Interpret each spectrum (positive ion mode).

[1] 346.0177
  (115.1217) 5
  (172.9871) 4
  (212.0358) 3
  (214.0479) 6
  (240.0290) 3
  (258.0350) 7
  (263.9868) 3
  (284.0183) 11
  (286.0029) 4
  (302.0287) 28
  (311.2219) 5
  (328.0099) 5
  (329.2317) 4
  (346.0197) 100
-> Likely metal adduct ion. Confidence 0.65. Elutes at 33 s.

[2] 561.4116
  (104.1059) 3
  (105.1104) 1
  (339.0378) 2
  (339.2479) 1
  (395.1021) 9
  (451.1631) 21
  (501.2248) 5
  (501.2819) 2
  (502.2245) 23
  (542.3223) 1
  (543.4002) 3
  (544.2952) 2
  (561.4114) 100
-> Losses from the precursor: H2O to 543.4002. By mass alone: 104.1059 C5H14NO+. Elutes at 78 s.

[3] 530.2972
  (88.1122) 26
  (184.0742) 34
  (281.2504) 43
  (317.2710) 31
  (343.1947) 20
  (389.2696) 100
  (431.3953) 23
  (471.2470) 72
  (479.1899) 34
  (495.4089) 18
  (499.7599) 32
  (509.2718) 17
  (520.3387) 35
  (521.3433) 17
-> By mass alone: 88.1122 C5H14N+. Elutes at 81 s.

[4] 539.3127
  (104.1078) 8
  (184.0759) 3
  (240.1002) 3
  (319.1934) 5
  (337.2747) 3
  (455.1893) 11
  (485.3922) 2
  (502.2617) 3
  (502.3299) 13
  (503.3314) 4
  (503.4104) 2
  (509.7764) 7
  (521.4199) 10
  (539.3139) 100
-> By mass alone: 104.1078 C5H14NO+. Elutes at 81 s.

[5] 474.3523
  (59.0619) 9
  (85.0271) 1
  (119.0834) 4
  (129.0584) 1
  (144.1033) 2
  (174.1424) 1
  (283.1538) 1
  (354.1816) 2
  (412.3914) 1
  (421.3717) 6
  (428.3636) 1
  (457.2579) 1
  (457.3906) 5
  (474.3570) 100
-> No annotation. Elutes at 88 s.

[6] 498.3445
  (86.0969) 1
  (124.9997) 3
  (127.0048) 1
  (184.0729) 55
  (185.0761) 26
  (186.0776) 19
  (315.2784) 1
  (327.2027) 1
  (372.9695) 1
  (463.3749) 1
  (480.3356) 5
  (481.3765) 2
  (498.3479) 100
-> Ion formula probably C24H51NO7P+. The selected precursor is its M+2 isotope peak. Confidence 0.52. Elutes at 89 s.

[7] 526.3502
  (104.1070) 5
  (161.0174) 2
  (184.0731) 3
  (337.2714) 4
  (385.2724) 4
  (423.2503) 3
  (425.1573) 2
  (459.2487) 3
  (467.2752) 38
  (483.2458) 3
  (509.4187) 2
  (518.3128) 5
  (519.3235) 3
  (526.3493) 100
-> Losses from the precursor: C3H9N to 467.2752. By mass alone: 104.1070 C5H14NO+. Elutes at 91 s.

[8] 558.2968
  (86.0968) 1
  (89.0600) 1
  (104.1068) 6 (C5H14NO+)
  (133.0851) 1
  (177.1116) 1
  (184.0739) 1
  (371.2277) 1
  (372.2315) 3
  (373.2326) 4
  (499.2228) 20 (C23H41KO7P+ (C3H9N lost))
  (505.4185) 1
  (523.4285) 2
  (541.4341) 2
  (558.2963) 100 (C26H50KNO7P+ precursor)
-> Tentatively the lipid LPC 18:2 (C26H50NO7P, [M+K]+). This ion alone may not settle the call. Confidence 0.52. Elutes at 92 s.

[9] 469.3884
  (263.2347) 5
  (283.1755) 13
  (284.1796) 14
  (291.2322) 15
  (309.2420) 7 (C19H33O3+)
  (349.3474) 7 (C24H45O+)
  (367.3562) 11 (C24H47O2+)
  (397.3470) 14 (C28H45O+ (H8O4 lost))
  (405.3705) 7 (C27H49O2+ (CH2O2 + H2O lost))
  (415.3573) 74 (C28H47O2+ (3 H2O lost))
  (433.3698) 72 (C28H49O3+ (2 H2O lost))
  (451.3814) 9
  (452.3721) 6
  (469.3914) 100 (C28H53O5+ precursor)
-> Ion formula probably C28H53O5+. A better scan would help confirm this. Confidence 0.63. Elutes at 93 s.

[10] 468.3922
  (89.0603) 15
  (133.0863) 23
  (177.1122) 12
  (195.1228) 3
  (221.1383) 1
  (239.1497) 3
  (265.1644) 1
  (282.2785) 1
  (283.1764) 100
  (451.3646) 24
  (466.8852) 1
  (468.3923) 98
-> Losses from the precursor: NH3 to 451.3646. By mass alone: 133.0863 C6H13O3+, 89.0603 C4H9O2+. Elutes at 98 s.

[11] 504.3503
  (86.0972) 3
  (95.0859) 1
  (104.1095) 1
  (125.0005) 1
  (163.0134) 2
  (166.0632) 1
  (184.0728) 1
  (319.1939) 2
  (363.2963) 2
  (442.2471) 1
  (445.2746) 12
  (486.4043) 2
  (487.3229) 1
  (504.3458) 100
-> Losses from the precursor: C3H9N to 445.2746. By mass alone: 95.0859 C7H11+, 86.0972 C5H12N+. Elutes at 112 s.

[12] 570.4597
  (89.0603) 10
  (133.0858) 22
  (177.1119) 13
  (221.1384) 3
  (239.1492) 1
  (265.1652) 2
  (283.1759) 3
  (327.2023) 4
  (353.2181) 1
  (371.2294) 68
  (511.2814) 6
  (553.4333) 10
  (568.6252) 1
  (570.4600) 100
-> Ion C29H64NO9+, likely [M+NH4]+ of C29H60O9; structure open. Elutes at 117 s.

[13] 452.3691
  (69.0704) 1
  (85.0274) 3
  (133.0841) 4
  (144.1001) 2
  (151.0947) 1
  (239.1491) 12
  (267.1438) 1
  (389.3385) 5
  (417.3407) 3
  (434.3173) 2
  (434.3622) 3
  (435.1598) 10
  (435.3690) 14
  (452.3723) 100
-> By mass alone: 85.0274 C4H5O2+, 69.0704 C5H9+. Elutes at 122 s.

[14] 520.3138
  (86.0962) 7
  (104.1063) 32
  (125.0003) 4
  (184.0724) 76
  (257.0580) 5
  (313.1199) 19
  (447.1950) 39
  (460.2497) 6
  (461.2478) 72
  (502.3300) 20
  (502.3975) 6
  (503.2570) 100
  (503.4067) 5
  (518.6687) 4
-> By mass alone: 104.1063 C5H14NO+, 86.0962 C5H12N+. Elutes at 123 s.

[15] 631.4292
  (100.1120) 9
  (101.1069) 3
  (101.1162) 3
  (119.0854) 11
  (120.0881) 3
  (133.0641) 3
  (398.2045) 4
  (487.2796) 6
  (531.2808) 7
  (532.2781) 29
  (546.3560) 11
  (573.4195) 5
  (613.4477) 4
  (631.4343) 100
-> By mass alone: 119.0854 C9H11+, 101.1069 C5H13N2+, 100.1120 C6H14N+. Elutes at 131 s.

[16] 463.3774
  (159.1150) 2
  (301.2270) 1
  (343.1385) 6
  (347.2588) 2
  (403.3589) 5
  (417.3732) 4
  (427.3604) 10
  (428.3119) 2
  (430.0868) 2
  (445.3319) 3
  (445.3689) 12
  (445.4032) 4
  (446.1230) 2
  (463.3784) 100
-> Not annotated. Elutes at 135 s.

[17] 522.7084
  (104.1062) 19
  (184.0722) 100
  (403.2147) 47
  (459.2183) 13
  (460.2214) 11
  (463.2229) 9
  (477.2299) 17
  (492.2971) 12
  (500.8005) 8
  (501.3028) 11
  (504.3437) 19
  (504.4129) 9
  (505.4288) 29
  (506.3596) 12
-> By mass alone: 104.1062 C5H14NO+. Elutes at 150 s.

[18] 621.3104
  (165.0311) 3 (C5H10O4P+)
  (241.0598) 2
  (297.1227) 2
  (339.2541) 2 (C20H35O4+)
  (340.2529) 4
  (341.2545) 1
  (353.1871) 13 (C19H30O4P+)
  (561.2030) 1
  (561.3779) 2
  (565.2473) 6 (C29H43O7P2+ (C4H8 lost))
  (603.4392) 1
  (619.4953) 2
  (619.5185) 2
  (621.3118) 100 (C33H51O7P2+ precursor)
-> Ion formula probably C33H51O7P2+. Confidence 0.58. Elutes at 161 s.
Candidates for C33H50O7P2 [M+H]+, with the chance of each: CC(C)(C)c1ccc(OP2(=O)OCC3(CO2)COP(=O)(c2ccc(C(C)(C)C)cc2C(C)(C)C)OC3)c(C(C)(C)C)c1 (in silico), p=0.14; something else, p=0.86

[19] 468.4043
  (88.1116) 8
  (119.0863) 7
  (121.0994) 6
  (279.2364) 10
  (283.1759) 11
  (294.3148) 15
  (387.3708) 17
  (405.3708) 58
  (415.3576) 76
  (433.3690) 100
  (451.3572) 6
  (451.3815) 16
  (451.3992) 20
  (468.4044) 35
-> Ranked ion formulas (unconfirmed): C28H54NO4+ 0.74. If C28H54NO4+: peaks explained: 433.3690 C28H49O3+, 415.3576 C28H47O2+, 405.3708 C27H49O2+, 294.3148 C20H40N+, 119.0863 C9H11+. Elutes at 170 s.

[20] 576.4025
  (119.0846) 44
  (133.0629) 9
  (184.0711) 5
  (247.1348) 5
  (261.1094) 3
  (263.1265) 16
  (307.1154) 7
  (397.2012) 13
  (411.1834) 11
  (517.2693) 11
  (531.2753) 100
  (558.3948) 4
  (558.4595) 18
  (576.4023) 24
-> Ion formula probably C30H59NO7P+. Elutes at 176 s.

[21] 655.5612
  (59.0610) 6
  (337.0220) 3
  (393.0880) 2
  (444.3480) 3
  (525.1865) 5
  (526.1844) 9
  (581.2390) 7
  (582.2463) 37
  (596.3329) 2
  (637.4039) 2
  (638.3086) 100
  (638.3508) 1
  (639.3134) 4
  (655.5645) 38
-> Ion formula probably C38H75N2O6+. This ion alone may not settle the call. Much of the strong signal is not assigned to this ion. Elutes at 177 s.

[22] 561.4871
  (293.2538) 2
  (307.2611) 4 (C20H35O2+)
  (319.2649) 1
  (405.3737) 2 (C27H49O2+)
  (419.3898) 3 (C28H51O2+)
  (431.3459) 1
  (463.3827) 1
  (501.2887) 4
  (501.3510) 2
  (502.3002) 9
  (507.4541) 1 (C36H59O+ (3 H2O lost))
  (525.4634) 2 (C36H61O2+ (2 H2O lost))
  (543.4764) 9 (C36H63O3+ (H2O lost))
  (561.4881) 100 (C36H65O4+ precursor)
-> Ion formula probably C36H65O4+. A better scan would help confirm this. Confidence 0.84. Elutes at 182 s.

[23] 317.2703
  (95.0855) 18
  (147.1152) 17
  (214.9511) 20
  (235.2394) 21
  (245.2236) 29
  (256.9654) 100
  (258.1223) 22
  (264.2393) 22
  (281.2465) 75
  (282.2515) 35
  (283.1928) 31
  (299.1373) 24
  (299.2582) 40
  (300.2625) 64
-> Ion formula probably C18H37O4+. Elutes at 188 s.

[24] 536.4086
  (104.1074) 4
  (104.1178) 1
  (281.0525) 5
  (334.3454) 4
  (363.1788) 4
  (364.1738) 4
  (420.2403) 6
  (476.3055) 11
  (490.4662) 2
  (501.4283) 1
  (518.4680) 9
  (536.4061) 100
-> By mass alone: 104.1178 C4H14N3+, 104.1074 C5H14NO+. Elutes at 200 s.

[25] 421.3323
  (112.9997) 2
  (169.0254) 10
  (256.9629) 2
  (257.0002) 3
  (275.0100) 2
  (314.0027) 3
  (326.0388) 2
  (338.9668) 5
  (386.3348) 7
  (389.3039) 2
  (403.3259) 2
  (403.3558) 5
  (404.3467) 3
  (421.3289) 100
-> Losses from the precursor: CH4O to 389.3039. Elutes at 204 s.

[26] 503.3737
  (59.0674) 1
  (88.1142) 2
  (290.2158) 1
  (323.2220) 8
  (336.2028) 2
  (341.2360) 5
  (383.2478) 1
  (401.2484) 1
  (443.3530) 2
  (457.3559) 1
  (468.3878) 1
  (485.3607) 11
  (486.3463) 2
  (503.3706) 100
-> Losses from the precursor: NH3 to 486.3463, H2O to 485.3607. Elutes at 215 s.

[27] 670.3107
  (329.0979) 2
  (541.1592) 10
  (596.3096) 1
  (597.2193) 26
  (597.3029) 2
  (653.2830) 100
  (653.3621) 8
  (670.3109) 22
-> Losses from the precursor: NH3 to 653.2830. Ranked ion formulas (unconfirmed): C36H43F3N3O6+ 0.11; C38H44N3O8+ 0.09. Elutes at 226 s.

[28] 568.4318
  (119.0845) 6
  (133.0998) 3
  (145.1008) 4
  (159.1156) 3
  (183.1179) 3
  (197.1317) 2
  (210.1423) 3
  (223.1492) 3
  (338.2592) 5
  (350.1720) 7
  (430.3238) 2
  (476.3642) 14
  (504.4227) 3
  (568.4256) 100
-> By mass alone: 145.1008 C11H13+. Elutes at 279 s.

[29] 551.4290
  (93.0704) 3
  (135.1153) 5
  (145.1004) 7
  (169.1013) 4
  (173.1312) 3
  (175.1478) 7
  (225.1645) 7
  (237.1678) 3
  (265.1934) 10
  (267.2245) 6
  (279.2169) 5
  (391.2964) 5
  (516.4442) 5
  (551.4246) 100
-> Ion formula probably C40H55O+. A better scan would help confirm this. Elutes at 281 s.

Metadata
Sample metadata: run type: pooled QC
Title: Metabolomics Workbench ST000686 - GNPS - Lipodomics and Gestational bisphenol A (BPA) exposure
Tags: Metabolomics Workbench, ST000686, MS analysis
